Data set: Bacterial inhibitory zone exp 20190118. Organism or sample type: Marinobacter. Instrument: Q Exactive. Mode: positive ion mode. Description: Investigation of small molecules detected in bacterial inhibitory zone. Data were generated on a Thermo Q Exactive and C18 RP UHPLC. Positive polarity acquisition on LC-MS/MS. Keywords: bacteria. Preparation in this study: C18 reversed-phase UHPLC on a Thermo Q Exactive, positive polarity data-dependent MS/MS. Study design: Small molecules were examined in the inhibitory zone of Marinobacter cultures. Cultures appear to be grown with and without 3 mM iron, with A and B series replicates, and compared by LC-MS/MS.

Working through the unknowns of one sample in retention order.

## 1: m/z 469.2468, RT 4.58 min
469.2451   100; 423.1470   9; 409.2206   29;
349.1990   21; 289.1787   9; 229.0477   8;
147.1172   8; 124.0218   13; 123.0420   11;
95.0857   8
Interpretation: Low-mass fragments fit 147.1172 C11H15+, 95.0857 C7H11+. No formula scored well. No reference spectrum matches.

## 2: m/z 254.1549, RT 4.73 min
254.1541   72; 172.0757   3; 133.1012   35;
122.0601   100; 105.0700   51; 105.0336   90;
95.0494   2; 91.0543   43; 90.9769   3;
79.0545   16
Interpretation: Tentatively N-(2-methyl-1-phenylpropan-2-yl)benzamide, CC(C)(Cc1ccccc1)NC(=O)c1ccccc1 (C17H19NO, [M+H]+). Class: Benzene and substituted derivatives.
Peak formulas, by exact mass: 79.0545: C6H7+; 91.0543: C7H7+; 105.0336: C7H5O+; 105.0700: C8H9+; 122.0601: C7H8NO+; 133.1012: C10H13+; 254.1541: precursor
Chance of each structure for C17H19NO [M+H]+: 61% N-(2-methyl-1-phenylpropan-2-yl)benzamide, CC(C)(Cc1ccccc1)NC(=O)c1ccccc1; 39% other

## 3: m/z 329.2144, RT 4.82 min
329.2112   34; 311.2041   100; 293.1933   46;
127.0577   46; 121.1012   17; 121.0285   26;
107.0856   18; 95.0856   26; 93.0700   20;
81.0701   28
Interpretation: Best ion formula, uncertain: C18H33O3S+.
Peak formulas, by exact mass: 81.0701: C6H9+; 93.0700: C7H9+; 95.0856: C7H11+; 107.0856: C8H11+; 121.0285: C7H5O2+; 121.1012: C9H13+; 127.0577: C7H11S+; 293.1933: C18H29OS+ loss of 2 H2O; 311.2041: C18H31O2S+ loss of H2O; 329.2112: precursor

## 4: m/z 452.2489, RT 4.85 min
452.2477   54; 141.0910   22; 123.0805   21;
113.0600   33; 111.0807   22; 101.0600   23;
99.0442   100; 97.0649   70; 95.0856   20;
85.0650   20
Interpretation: Likely formula C20H34O10 ([M+NH4]+, ion C20H38NO10+).
Peak formulas, by exact mass: 85.0650: C5H9O+; 95.0856: C7H11+; 97.0649: C6H9O+; 99.0442: C5H7O2+; 101.0600: C5H9O2+; 111.0807: C7H11O+; 113.0600: C6H9O2+; 123.0805: C8H11O+; 141.0910: C8H13O2+; 452.2477: precursor

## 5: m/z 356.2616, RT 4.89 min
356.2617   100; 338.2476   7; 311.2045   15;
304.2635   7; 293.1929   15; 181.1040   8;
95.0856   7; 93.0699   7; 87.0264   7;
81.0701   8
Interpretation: Mass differences fit C2H7N to 311.2045. Formula candidates: C20H38NO2S+ (91% of fragment height). Top candidate: [M+H]+ of C20H37NO2S. If C20H38NO2S+: fragments: 311.2045 C18H31O2S+, 304.2635 C20H34NO+, 293.1929 C18H29OS+, 181.1040 C11H17S+, 95.0856 C7H11+, 93.0699 C7H9+, 87.0264 C4H7S+, 81.0701 C6H9+. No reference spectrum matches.

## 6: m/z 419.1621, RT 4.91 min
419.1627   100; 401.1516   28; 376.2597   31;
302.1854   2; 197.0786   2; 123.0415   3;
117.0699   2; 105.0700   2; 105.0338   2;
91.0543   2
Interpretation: Mass differences fit H2O to 401.1516. Low-mass fragments fit 117.0699 C9H9+, 105.0700 C8H9+, 91.0543 C7H7+. No formula scored well. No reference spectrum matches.

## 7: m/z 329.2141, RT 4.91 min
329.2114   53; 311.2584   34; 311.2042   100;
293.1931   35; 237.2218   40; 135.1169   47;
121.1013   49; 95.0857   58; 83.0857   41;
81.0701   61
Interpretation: Mass differences fit H2O to 311.2042, 2 H2O to 293.1931. Formula candidates: C18H33O3S+ (91% of fragment height). If C18H33O3S+: assigned ions: 311.2042 C18H31O2S+, 293.1931 C18H29OS+, 237.2218 C16H29O+, 135.1169 C10H15+, 121.1013 C9H13+, 95.0857 C7H11+, 83.0857 C6H11+, 81.0701 C6H9+. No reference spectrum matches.

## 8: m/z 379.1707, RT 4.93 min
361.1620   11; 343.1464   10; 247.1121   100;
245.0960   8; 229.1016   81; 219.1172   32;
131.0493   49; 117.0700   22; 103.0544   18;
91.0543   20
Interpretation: Best ion formula, uncertain: C27H23O2+. This ion alone may not settle the call.
Peak formulas, by exact mass: 91.0543: C7H7+; 103.0544: C8H7+; 117.0700: C9H9+; 131.0493: C9H7O+; 219.1172: C17H15+; 229.1016: C18H13+; 245.0960: C18H13O+; 247.1121: C18H15O+; 343.1464: C27H19+ loss of 2 H2O

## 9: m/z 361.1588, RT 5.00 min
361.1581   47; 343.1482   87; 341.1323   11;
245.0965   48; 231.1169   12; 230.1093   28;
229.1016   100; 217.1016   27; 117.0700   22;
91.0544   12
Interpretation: Likely formula C27H20O ([M+H]+, ion C27H21O+).
Peak formulas, by exact mass: 91.0544: C7H7+; 117.0700: C9H9+; 217.1016: C17H13+; 229.1016: C18H13+; 230.1093: C18H14+•; 231.1169: C18H15+; 245.0965: C18H13O+; 343.1482: C27H19+ loss of H2O; 361.1581: precursor

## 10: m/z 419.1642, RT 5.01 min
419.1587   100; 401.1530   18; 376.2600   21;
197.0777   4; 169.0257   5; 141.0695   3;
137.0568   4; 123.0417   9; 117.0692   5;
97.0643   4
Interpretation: Mass differences fit H2O to 401.1530. Low-mass fragments fit 141.0695 C11H9+. No formula scored well. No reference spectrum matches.

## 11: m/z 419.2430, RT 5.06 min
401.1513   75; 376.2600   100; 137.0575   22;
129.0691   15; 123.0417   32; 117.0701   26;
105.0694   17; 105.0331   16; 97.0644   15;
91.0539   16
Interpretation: Low-mass fragments fit 117.0701 C9H9+, 105.0694 C8H9+, 91.0539 C7H7+. Commonly read as 91.0539 (benzyl or tropylium), though other structures fit. No formula scored well. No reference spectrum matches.

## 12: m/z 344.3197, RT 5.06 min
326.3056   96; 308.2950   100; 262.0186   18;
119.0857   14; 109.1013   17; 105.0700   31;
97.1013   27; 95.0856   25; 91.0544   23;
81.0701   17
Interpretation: Low-mass fragments fit 119.0857 C9H11+, 109.1013 C8H13+, 105.0700 C8H9+, 97.1013 C7H13+, 95.0856 C7H11+, 91.0544 C7H7+, 81.0701 C6H9+. Commonly read as 91.0544 (benzyl or tropylium), though other structures fit. No formula scored well. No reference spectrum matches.

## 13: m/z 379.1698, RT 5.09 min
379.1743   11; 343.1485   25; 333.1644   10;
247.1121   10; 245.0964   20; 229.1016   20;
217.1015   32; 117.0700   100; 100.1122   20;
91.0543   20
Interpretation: Best ion formula, uncertain: C27H23O2+. This ion alone may not settle the call.
Peak formulas, by exact mass: 91.0543: C7H7+; 117.0700: C9H9+; 217.1015: C17H13+; 229.1016: C18H13+; 245.0964: C18H13O+; 247.1121: C18H15O+; 333.1644: C26H21+ loss of CH2O2; 343.1485: C27H19+ loss of 2 H2O

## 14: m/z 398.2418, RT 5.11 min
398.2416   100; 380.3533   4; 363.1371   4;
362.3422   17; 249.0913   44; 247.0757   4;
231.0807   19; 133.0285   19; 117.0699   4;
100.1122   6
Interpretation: Composition C21H33N3NaO3+; not identified further. This ion alone may not settle the call.

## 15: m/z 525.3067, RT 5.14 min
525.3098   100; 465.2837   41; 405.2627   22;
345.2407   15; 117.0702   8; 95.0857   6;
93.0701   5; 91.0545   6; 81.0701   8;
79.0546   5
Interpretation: Mass differences fit C2H4O2 to 465.2837. Low-mass fragments fit 117.0702 C9H9+, 95.0857 C7H11+, 93.0701 C7H9+, 91.0545 C7H7+, 81.0701 C6H9+, 79.0546 C6H7+. Commonly read as 91.0545 (benzyl or tropylium), though other structures fit. Formula candidates: C28H45O9+ (96% of fragment height). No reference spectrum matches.

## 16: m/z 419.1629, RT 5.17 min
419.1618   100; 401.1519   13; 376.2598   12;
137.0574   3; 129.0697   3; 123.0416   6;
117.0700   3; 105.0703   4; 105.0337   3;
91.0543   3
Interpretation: Mass differences fit H2O to 401.1519. Low-mass fragments fit 129.0697 C10H9+, 117.0700 C9H9+, 105.0703 C8H9+, 91.0543 C7H7+. Commonly read as 91.0543 (benzyl or tropylium), though other structures fit. No formula scored well. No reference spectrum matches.

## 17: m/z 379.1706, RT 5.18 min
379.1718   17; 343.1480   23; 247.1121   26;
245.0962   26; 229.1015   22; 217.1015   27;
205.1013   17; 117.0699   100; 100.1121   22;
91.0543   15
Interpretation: Mass differences fit 2 H2O to 343.1480. Low-mass fragments fit 117.0699 C9H9+, 100.1121 C6H14N+, 91.0543 C7H7+. Commonly read as 91.0543 (benzyl or tropylium), though other structures fit. Formula candidates: C19H27N2O4S+ (96% of fragment height). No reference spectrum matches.

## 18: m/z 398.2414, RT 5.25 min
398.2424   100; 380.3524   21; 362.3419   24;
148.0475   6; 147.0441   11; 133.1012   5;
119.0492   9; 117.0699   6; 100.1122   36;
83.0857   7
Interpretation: Low-mass fragments fit 133.1012 C10H13+, 117.0699 C9H9+, 100.1122 C6H14N+, 83.0857 C6H11+. No formula scored well. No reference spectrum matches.

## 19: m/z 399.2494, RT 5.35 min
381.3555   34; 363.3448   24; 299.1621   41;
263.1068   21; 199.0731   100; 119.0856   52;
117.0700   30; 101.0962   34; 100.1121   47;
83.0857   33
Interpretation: Low-mass fragments fit 119.0856 C9H11+, 117.0700 C9H9+, 100.1121 C6H14N+, 83.0857 C6H11+. No formula scored well. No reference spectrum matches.

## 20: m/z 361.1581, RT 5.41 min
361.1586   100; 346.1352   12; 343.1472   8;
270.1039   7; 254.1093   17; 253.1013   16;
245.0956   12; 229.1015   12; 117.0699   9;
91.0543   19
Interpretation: Mass differences fit H2O to 343.1472. Low-mass fragments fit 117.0699 C9H9+, 91.0543 C7H7+. Commonly read as 91.0543 (benzyl or tropylium), though other structures fit. Formula candidates: C19H25N2O3S+ (100% of fragment height). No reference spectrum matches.

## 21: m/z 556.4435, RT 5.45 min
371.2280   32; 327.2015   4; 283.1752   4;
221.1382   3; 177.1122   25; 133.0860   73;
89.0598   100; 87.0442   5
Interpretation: Likely Octaethylene glycol monododecyl ether, CCCCCCCCCCCCOCCOCCOCCOCCOCCOCCOCCOCCO or a close isomer (C28H58O9, [M+NH4]+). Class: Organooxygen compounds.
Peak formulas, by exact mass: 87.0442: C4H7O2+; 89.0598: C4H9O2+; 133.0860: C6H13O3+; 177.1122: C8H17O4+; 327.2015: C14H31O8+; 371.2280: C16H35O9+
Chance of each structure for C28H58O9 [M+NH4]+: 74% Octaethylene glycol monododecyl ether, CCCCCCCCCCCCOCCOCCOCCOCCOCCOCCOCCOCCO; 26% other

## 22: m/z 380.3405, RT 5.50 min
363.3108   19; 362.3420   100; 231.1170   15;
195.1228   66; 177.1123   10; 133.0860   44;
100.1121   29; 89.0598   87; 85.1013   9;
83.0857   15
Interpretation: Low-mass fragments fit 100.1121 C6H14N+, 89.0598 C4H9O2+, 85.1013 C6H13+, 83.0857 C6H11+. Commonly read as 89.0598 (polyethylene glycol unit), though other structures fit. No formula scored well. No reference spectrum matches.

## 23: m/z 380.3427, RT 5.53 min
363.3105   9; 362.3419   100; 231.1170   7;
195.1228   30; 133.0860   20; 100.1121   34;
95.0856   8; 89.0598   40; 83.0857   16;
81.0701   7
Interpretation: Low-mass fragments fit 100.1121 C6H14N+, 95.0856 C7H11+, 89.0598 C4H9O2+, 83.0857 C6H11+, 81.0701 C6H9+. Commonly read as 89.0598 (polyethylene glycol unit), though other structures fit. No formula scored well. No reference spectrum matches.

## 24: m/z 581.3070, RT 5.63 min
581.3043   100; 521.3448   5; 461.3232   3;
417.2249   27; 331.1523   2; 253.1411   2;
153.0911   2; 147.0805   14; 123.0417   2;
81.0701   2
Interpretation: Best ion formula, uncertain: C29H45N2O10+.
Peak formulas, by exact mass: 81.0701: C6H9+; 147.0805: C10H11O+; 153.0911: C9H13O2+; 253.1411: C9H21N2O6+; 581.3043: precursor

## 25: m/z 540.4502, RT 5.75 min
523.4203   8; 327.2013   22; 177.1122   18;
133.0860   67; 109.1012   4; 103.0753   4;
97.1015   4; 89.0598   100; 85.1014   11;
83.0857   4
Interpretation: Tentatively CCCCCCCCCCCCCCOCCOCCOCCOCCOCCOCCOCCO or a related isomer (C28H58O8, [M+NH4]+). Class: Organooxygen compounds.
Peak formulas, by exact mass: 83.0857: C6H11+; 85.1014: C6H13+; 97.1015: C7H13+; 103.0753: C5H11O2+; 109.1012: C8H13+; 327.2013: C14H31O8+; 523.4203: C28H59O8+ loss of NH3
Chance of each structure for C28H58O8 [M+NH4]+: 51% CCCCCCCCCCCCCCOCCOCCOCCOCCOCCOCCOCCO; 49% other

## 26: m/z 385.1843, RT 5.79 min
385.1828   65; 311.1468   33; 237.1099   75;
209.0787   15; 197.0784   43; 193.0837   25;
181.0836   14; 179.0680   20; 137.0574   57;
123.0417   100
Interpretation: Best ion formula, uncertain: C17H30NaO8+.
Peak formulas, by exact mass: 123.0417: C5H8NaO2+; 137.0574: C6H10NaO2+; 179.0680: C8H12NaO3+; 181.0836: C8H14NaO3+; 193.0837: C9H14NaO3+; 197.0784: C8H14NaO4+; 209.0787: C9H14NaO4+; 237.1099: C11H18NaO4+; 311.1468: C14H24NaO6+ loss of C3H6O2; 385.1828: precursor

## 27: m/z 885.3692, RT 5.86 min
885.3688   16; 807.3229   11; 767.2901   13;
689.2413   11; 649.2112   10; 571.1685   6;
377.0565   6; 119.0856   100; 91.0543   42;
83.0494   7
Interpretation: Mass differences fit C6H6 to 807.3229. Low-mass fragments fit 119.0856 C9H11+, 91.0543 C7H7+. Commonly read as 91.0543 (benzyl or tropylium), though other structures fit. No formula scored well. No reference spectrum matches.

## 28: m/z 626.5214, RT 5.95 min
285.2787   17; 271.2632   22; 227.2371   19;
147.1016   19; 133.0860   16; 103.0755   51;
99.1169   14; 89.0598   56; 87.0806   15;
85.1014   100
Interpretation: Tentatively CCCCCCCCCCCCOCC(C)OCC(C)OCC(C)OCC(C)OCC(C)OCCOCCOCCO or a related isomer (C33H68O9, [M+NH4]+). Class: Organooxygen compounds.
Peak formulas, by exact mass: 85.1014: C6H13+; 87.0806: C5H11O+; 99.1169: C7H15+; 103.0755: C5H11O2+; 147.1016: C7H15O3+; 227.2371: C15H31O+; 271.2632: C17H35O2+; 285.2787: C18H37O2+
Chance of each structure for C33H68O9 [M+NH4]+: 27% CCCCCCCCCCCCOCC(C)OCC(C)OCC(C)OCC(C)OCC(C)OCCOCCOCCO; 73% other

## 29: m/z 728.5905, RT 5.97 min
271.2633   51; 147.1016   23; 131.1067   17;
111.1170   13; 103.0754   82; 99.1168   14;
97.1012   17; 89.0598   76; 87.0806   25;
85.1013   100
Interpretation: Tentatively CCCCCCCCCCCCOCC(C)OCC(C)OCC(C)OCC(C)OCC(C)OCC(C)OCCOCCOCCOCCO or a related isomer (C38H78O11, [M+NH4]+). Class: Organooxygen compounds.
Peak formulas, by exact mass: 85.1013: C6H13+; 87.0806: C5H11O+; 97.1012: C7H13+; 99.1168: C7H15+; 103.0754: C5H11O2+; 111.1170: C8H15+; 131.1067: C7H15O2+; 147.1016: C7H15O3+; 271.2633: C17H35O2+

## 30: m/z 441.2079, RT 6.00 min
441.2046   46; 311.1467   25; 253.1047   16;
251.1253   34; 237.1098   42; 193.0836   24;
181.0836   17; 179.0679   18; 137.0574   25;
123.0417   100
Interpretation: Likely formula C20H34O9 ([M+Na]+, ion C20H34NaO9+).
Peak formulas, by exact mass: 123.0417: C5H8NaO2+; 137.0574: C6H10NaO2+; 179.0679: C8H12NaO3+; 181.0836: C8H14NaO3+; 193.0836: C9H14NaO3+; 237.1098: C11H18NaO4+; 251.1253: C12H20NaO4+; 253.1047: C11H18NaO5+; 311.1467: C14H24NaO6+; 441.2046: precursor
